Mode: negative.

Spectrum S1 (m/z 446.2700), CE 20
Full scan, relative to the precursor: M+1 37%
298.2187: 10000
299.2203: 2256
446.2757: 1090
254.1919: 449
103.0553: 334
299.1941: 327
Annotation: Ion C29H36NO3-, likely [M-H]- of C29H37NO3; structure open. (p = 0.76). Retention 2.1 min.
Peaks:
  298.2187 C20H28NO- loss of C9H8O2
  254.1919 C18H24N- loss of C11H12O3
Chance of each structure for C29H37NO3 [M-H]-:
  CC(C)c1ccc2c(c1)CCC1C(C)(C(=O)NC(Cc3ccccc3)C(=O)O)CCCC21C 0.10
  none of these 0.90

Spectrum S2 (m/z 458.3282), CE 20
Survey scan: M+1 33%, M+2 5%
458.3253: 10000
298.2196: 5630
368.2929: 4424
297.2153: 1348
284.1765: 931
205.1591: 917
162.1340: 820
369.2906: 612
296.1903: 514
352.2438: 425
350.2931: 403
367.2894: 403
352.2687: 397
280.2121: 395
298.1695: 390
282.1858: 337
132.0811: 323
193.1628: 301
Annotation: Ion formula probably C28H44NO4-. (p = 0.81). Retention 2.1 min.
Peaks:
  458.3253 C28H44NO4- (precursor)
  298.2196 C20H28NO- loss of C8H16O3
  284.1765 C19H24O2-•
  282.1858 C19H24NO- loss of C9H20O3
  205.1591 C14H21O-
  132.0811 C9H10N-

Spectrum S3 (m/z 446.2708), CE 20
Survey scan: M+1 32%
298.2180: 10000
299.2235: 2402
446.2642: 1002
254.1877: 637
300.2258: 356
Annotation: Ion C29H36NO3-, likely [M-H]- of C29H37NO3; structure open. (p = 0.78). Retention 2.1 min.
Peaks:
  298.2180 C20H28NO- loss of C9H8O2
Chance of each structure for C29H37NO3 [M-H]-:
  CC(C)c1ccc2c(c1)CCC1C(C)(C(=O)NC(Cc3ccccc3)C(=O)O)CCCC21C 0.10
  none of these 0.90

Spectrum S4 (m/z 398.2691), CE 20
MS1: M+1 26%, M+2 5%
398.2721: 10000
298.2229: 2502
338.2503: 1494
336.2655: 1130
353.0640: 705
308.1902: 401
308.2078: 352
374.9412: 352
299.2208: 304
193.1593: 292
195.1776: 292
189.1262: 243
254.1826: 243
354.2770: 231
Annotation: Ion formula probably C25H36NO3-. Retention 2.1 min.

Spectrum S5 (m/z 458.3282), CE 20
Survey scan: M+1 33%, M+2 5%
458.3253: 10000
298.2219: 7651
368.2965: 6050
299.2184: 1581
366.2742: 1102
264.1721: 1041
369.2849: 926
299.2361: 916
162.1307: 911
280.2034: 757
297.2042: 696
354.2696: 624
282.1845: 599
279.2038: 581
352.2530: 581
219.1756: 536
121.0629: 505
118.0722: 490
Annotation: Ion formula probably C28H44NO4-. Retention 2.1 min.

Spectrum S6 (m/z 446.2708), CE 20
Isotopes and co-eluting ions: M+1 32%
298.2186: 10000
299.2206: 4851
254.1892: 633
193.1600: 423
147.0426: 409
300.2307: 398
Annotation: Ion C29H36NO3-, likely [M-H]- of C29H37NO3; structure open. (p = 0.78). Retention 2.1 min.
Peaks:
  298.2186 C20H28NO- loss of C9H8O2
  193.1600 C13H21O-
Chance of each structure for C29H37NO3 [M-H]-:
  CC(C)c1ccc2c(c1)CCC1C(C)(C(=O)NC(Cc3ccccc3)C(=O)O)CCCC21C 0.10
  none of these 0.90

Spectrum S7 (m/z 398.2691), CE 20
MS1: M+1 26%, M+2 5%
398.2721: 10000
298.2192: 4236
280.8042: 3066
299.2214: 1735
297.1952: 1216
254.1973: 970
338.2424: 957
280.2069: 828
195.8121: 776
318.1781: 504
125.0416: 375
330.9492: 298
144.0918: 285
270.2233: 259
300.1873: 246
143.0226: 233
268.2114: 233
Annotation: Ion formula probably C25H36NO3-. This scan alone may not settle the call. Retention 2.1 min.

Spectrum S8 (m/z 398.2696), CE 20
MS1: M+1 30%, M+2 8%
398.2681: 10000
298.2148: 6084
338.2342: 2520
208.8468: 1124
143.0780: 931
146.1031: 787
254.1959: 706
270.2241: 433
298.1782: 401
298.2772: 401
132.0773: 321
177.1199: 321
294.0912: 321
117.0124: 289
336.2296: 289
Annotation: Ion formula probably C25H36NO3-. This scan alone may not settle the call. Retention 2.1 min.

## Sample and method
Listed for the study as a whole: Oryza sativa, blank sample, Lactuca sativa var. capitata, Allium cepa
Mass spectrometer: Waters Xevo G2 Q-Tof
Sample metadata: tissue: spike inflorescence; organism: Zingiber mioga
Data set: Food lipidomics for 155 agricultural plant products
